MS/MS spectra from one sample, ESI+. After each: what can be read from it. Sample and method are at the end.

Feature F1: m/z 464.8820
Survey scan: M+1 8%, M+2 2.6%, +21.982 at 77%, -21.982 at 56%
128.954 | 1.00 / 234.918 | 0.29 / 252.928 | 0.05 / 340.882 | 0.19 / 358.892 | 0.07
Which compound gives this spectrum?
Likely inorganic or metal-containing ion. (p = 0.80). Observed at 1073 s. Collision energy 35.

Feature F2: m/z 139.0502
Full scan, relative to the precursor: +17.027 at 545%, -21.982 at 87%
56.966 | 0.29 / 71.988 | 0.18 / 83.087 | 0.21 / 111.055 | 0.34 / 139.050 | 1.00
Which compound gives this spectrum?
Best ion formula, uncertain: C6H7N2O2+. Observed at 413 s. Collision energy 35.

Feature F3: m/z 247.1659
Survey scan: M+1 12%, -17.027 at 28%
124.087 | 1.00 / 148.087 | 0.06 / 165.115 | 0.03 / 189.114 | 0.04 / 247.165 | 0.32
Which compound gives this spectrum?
Best ion formula, uncertain: C12H19N6+. (p = 0.74). Observed at 775 s. Collision energy 35.
Peak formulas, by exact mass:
  124.087 = C6H10N3+ (loss of C6H9N3)
  148.087 = C8H10N3+ (loss of C4H9N3)
  247.165 = C12H19N6+ precursor

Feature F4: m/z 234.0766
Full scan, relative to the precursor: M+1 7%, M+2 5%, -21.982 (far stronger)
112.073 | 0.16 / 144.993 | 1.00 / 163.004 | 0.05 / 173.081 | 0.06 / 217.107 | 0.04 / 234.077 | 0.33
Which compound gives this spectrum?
Tentatively C[N+](C)(CCO)CCCS(=O)(=O)[O-] (C7H17NO4S, [M+Na]+). Likely class: Organic sulfonic acids and derivatives. (p = 0.59). Observed at 268 s. Collision energy 35.
Peak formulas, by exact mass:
  112.073 = C4H11NNaO+ (loss of C3H6O3S)
  144.993 = C3H6NaO3S+ (loss of C4H11NO)
  163.004 = C3H8NaO4S+ (loss of C4H9N)
  234.077 = C7H17NNaO4S+ precursor
Structure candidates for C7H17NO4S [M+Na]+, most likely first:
  C[N+](C)(CCO)CCCS(=O)(=O)[O-]: 59%
  not listed: 41%

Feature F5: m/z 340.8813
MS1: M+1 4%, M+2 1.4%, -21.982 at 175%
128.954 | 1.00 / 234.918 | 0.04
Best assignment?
Likely inorganic or metal-containing ion. (p = 0.65). Observed at 1063 s. Collision energy 35.

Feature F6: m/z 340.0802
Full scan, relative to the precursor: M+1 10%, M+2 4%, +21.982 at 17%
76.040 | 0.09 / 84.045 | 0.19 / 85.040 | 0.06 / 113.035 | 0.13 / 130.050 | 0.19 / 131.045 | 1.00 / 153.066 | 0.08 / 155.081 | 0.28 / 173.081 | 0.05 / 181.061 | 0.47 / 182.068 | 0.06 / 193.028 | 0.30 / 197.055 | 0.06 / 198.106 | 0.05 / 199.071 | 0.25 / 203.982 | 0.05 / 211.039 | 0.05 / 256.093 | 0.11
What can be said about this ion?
[M+H]+ of C10H17N3O8S; probably NC(CCC(=O)NC(CS(=O)O)C(=O)NCC(=O)O)C(=O)O or a near isomer. Likely class: Carboxylic acids and derivatives. (p = 0.73). Observed at 608 s. Collision energy 35.
Peak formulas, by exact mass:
  76.040 = C2H6NO2+
  84.045 = C4H6NO+
  85.040 = C3H5N2O+
  113.035 = C4H5N2O2+
  130.050 = C5H8NO3+
  131.045 = C4H7N2O3+
  153.066 = C7H9N2O2+ (loss of C3H9NO6S)
  155.081 = C7H11N2O2+ (loss of C3H7NO6S)
  173.081 = C8H13O4+ (loss of C2H5N3O4S)
  181.061 = C8H9N2O3+ (loss of C2H9NO5S)
  193.028 = C5H9N2O4S+ (loss of C5H9NO4)
  199.071 = C8H11N2O4+ (loss of C2H7NO4S)
  203.982 = C2H6NO8S+ (loss of C8H12N2)
  211.039 = C5H11N2O5S+ (loss of C5H7NO3)
  256.093 = C10H14N3O5+ (loss of H4O3S)
Structure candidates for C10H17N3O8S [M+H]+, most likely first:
  NC(CCC(=O)NC(CS(=O)O)C(=O)NCC(=O)O)C(=O)O: 73%
  not listed: 27%

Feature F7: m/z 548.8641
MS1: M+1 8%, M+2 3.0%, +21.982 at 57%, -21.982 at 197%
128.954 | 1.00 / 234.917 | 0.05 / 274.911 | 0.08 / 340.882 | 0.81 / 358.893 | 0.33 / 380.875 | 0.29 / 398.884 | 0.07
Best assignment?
Likely inorganic or metal-containing ion. (p = 0.80). Observed at 1070 s. Collision energy 35.

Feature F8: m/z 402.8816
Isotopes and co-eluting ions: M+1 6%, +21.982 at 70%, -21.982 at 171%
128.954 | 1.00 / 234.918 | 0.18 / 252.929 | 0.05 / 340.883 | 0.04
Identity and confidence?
Likely inorganic or metal-containing ion. (p = 0.80). Observed at 1067 s. Collision energy 35.

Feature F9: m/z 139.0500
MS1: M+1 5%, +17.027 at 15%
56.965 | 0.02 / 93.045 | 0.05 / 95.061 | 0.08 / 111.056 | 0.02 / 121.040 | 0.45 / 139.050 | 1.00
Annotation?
[M+H]+ of C6H6N2O2; probably Urocanic acid, O=C(O)C=Cc1cnc[nH]1 or a near isomer. Likely class: Azoles. (p = 0.75). Observed at 299 s. Collision energy 35.
Peak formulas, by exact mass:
  93.045 = C5H5N2+ (loss of CH2O2)
  95.061 = C5H7N2+ (loss of CO2)
  111.056 = C5H7N2O+ (loss of CO)
  121.040 = C6H5N2O+ (loss of H2O)
  139.050 = C6H7N2O2+ precursor
Structure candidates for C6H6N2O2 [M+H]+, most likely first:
  Urocanic acid, O=C(O)C=Cc1cnc[nH]1: 46%
  not listed: 54%

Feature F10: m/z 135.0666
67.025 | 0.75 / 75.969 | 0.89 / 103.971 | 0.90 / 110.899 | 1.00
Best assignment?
Best ion formula, uncertain: C6H7N4+. Some main peaks are unassigned, so the spectrum may be mixed. Observed at 541 s. Collision energy 35.

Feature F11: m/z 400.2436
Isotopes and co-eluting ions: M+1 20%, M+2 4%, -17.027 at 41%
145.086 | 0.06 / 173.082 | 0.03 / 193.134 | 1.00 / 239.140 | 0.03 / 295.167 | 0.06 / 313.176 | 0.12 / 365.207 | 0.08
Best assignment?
Tentative formulas, best first: C19H34N3O6+ (80% of fragment height). If right, neutral C19H33N3O6, [M+H]+. Assuming C19H34N3O6+: fragment formulas: 365.207 C19H29N2O5+, 313.176 C15H25N2O5+, 295.167 C15H23N2O4+, 193.134 C11H17N2O+, 145.086 C7H13O3+. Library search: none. Observed at 1023 s. Collision energy 35.

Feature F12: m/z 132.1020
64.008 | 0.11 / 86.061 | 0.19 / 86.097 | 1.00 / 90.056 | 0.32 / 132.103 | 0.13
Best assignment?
C6H14NO2+; most likely C6H13NO2 as [M+H]+. No structure assigned. Likely class: Carboxylic acids and derivatives. (p = 0.90) The spectrum may be mixed. Observed at 571 s. Collision energy 35.
Peak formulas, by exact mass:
  86.061 = C4H8NO+ (loss of C2H6O)
  86.097 = C5H12N+ (loss of CH2O2)
  90.056 = C3H8NO2+ (loss of C3H6)
  132.103 = C6H14NO2+ precursor
Structure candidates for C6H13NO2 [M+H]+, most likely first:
  2-(propylamino)propanoic acid, CCCNC(C)C(=O)O: 11%
  not listed: 89%

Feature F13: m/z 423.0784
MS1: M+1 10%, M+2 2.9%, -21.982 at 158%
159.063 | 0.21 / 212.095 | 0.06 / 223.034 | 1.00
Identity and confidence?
Best ion formula, uncertain: C10H26NaO12P2+. Another ion of the same compound would help confirm this. (p = 0.89). Observed at 312 s. Collision energy 35.
Peak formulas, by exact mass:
  159.063 = C5H12NaO4+
  223.034 = C5H13NaO6P+

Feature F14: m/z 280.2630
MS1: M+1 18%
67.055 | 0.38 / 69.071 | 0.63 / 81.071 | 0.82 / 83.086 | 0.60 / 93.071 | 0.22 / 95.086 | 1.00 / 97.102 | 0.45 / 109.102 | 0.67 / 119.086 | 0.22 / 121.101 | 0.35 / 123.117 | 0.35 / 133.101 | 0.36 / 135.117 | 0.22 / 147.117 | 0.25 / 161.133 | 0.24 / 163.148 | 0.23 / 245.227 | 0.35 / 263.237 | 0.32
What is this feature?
Tentatively the lipid FA 18:2 amide (C18H33NO, [M+H]+). (p = 0.66). Observed at 388 s. Collision energy 35.
Peak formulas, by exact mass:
  67.055 = C5H7+
  69.071 = C5H9+
  81.071 = C6H9+ (loss of C12H25NO)
  83.086 = C6H11+ (loss of C12H23NO)
  93.071 = C7H9+ (loss of C11H25NO)
  95.086 = C7H11+ (loss of C11H23NO)
  97.102 = C7H13+ (loss of C11H21NO)
  109.102 = C8H13+ (loss of C10H21NO)
  119.086 = C9H11+ (loss of C9H23NO)
  121.101 = C9H13+ (loss of C9H21NO)
  123.117 = C9H15+ (loss of C9H19NO)
  133.101 = C10H13+ (loss of C8H21NO)
  135.117 = C10H15+ (loss of C8H19NO)
  147.117 = C11H15+ (loss of C7H19NO)
  163.148 = C12H19+ (loss of C6H15NO)
  245.227 = C18H29+ (loss of H2O + NH3)
  263.237 = C18H31O+ (loss of NH3)

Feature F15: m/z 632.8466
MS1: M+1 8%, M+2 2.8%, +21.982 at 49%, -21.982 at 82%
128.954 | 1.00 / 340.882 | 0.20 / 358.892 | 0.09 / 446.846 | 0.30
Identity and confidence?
Likely inorganic or metal-containing ion. (p = 0.80). Observed at 1080 s. Collision energy 35.

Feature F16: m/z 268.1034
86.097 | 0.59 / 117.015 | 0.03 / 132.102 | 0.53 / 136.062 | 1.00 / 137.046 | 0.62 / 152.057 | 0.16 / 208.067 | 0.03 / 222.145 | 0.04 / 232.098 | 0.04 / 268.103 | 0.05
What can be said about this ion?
[M+H]+ of C10H13N5O4, probably Adenosine, Nc1ncnc2c1ncn2C1OC(CO)C(O)C1O. Likely class: Purine nucleosides. (p = 0.77) The spectrum may be mixed. Observed at 280 s. Collision energy 35.
Peak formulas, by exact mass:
  136.062 = C5H6N5+ protonated adenine
  137.046 = C5H5N4O+ (loss of C5H9NO3)
  152.057 = C5H6N5O+ (loss of C5H8O3)
  268.103 = C10H14N5O4+ precursor
Structure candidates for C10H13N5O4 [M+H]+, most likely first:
  Adenosine, Nc1ncnc2c1ncn2C1OC(CO)C(O)C1O: 77%
  not listed: 23%

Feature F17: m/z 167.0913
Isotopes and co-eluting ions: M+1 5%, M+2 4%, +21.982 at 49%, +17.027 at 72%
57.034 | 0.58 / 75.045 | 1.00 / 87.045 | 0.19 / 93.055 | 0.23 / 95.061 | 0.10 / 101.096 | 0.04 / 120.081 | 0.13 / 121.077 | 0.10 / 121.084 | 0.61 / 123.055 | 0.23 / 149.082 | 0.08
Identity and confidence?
By mass alone: 95.061 C5H7N2+, 93.055 C3H9O3+, 75.045 C3H7O2+. Formula: undetermined. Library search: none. Observed at 284 s. Collision energy 35.

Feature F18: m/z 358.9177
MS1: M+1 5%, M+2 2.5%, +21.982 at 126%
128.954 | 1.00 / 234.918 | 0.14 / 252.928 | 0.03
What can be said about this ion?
Likely inorganic or metal-containing ion. (p = 0.80). Observed at 1070 s. Collision energy 35.

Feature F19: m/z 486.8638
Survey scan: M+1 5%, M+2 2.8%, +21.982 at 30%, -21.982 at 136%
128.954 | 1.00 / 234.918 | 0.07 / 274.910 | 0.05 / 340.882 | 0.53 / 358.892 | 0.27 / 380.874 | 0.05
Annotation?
Likely inorganic or metal-containing ion. (p = 0.80). Observed at 1076 s. Collision energy 35.

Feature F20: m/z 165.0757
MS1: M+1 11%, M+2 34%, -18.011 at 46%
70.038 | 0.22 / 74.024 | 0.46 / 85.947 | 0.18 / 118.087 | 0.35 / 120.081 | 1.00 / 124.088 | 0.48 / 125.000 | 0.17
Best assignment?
Formula: undetermined. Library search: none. Observed at 403 s. Collision energy 35.

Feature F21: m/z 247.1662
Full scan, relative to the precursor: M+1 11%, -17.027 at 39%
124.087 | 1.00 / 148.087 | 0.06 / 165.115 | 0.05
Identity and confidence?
Best ion formula, uncertain: C12H19N6+. This scan alone may not settle the call. (p = 0.73). Observed at 644 s. Collision energy 35.
Peak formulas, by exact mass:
  124.087 = C6H10N3+ (loss of C6H9N3)
  148.087 = C8H10N3+ (loss of C4H9N3)
  165.115 = C8H13N4+ (loss of C4H6N2)

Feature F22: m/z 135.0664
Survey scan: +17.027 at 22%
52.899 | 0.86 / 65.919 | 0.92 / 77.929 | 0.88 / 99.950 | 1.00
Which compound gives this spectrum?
Best ion formula, uncertain: C6H7N4+. Some main peaks are unassigned, so the spectrum may be mixed. Observed at 439 s. Collision energy 35.

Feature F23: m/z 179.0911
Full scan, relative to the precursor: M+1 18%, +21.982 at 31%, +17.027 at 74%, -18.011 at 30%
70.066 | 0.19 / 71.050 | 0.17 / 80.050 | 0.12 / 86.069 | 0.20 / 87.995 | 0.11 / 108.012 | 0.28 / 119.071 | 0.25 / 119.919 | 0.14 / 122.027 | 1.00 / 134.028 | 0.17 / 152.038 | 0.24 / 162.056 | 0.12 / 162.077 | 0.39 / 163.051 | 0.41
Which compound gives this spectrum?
Precursor loses C2H4O2 to 119.071. By mass alone: 119.071 C5H11O3+, 80.050 C5H6N+, 71.050 C4H7O+, 70.066 C4H8N+. Formula: undetermined. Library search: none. Observed at 234 s. Collision energy 35.

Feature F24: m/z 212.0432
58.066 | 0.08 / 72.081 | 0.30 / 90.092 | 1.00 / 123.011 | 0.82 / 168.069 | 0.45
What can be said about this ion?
Best ion formula, uncertain: C4H11N3O5P+. The spectrum may be mixed. Observed at 544 s. Collision energy 35.

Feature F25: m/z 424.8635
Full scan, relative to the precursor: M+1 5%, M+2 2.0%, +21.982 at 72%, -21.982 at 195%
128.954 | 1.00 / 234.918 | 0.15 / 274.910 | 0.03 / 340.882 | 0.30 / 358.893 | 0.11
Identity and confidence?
Likely inorganic or metal-containing ion. (p = 0.80). Observed at 1077 s. Collision energy 35.

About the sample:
Organism or sample type: Mus musculus
Mass spectrometer: Thermo Q Exactive Orbitrap
Sample metadata: time: embryonic day 10; material: fetal heart; genotype: Akita diabetic dam; treatment: 13C-glucose infusion of dam for 3 hours; health: diabetic pregnancy (hyperglycemic); chromatography: HILIC; SeQuant ZIC-HILIC (150 x 2.1mm,5um)
Project: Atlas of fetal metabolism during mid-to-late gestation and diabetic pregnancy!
